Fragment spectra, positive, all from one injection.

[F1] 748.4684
strong (>30%): 89.0599 [C4H9O2+] 133.0861 201.1124 [C10H17O4+] 215.1283 [C11H19O4+] 216.1317 245.1389 [C12H21O5+] 289.1650 [C14H25O6+]
medium (5-30%): 87.0443 [C4H7O2+] 97.1014 [C7H13+] 125.0964 [C8H13O+] 177.1125 189.1124 [C9H17O4+] 199.1332 [C11H19O3+] 227.1282 [C12H19O4+] 259.1545 [C13H23O5+] 271.1544 [C14H23O5+] 272.1579 290.1686
Interpretation: Best ion formula, uncertain: C34H70NO16+. This spectrum alone may not be enough to confirm it. Retention time: 388 s.

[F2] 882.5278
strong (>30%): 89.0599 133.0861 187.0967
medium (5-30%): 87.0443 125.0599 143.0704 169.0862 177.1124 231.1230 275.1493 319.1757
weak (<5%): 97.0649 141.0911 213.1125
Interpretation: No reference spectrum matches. No confident formula. Fragments with one fitting formula: 143.0704 C7H11O3+, 125.0599 C7H9O2+, 89.0599 C4H9O2+, 87.0443 C4H7O2+. Commonly read as 89.0599 (polyethylene glycol unit), though other structures fit. Retention time: 378 s.

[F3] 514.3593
strong (>30%): 89.0599 [C4H9O2+] 169.1226 [C10H17O2+] 215.1283 [C11H19O4+]
medium (5-30%): 87.0443 [C4H7O2+] 97.1014 [C7H13+] 125.0963 [C8H13O+] 133.0861 143.1070 [C8H15O2+] 177.1124 182.1540 [C11H20NO+] 187.1332 [C10H19O3+] 201.1123 [C10H17O4+] 231.1594 [C12H23O4+] 257.1388 [C13H21O5+] 275.1854 [C14H27O5+] 433.2445 451.2912 [C22H43O9+ loss of C2H9NO] 514.3577 [precursor]
Interpretation: Best ion formula, uncertain: C24H52NO10+. Retention time: 379 s.

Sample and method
Source given for the study: environmental samples
Mass spectrometer: Q Exactive
Sample: material: coastal water dissolved organic matter (PPL extract)
Title: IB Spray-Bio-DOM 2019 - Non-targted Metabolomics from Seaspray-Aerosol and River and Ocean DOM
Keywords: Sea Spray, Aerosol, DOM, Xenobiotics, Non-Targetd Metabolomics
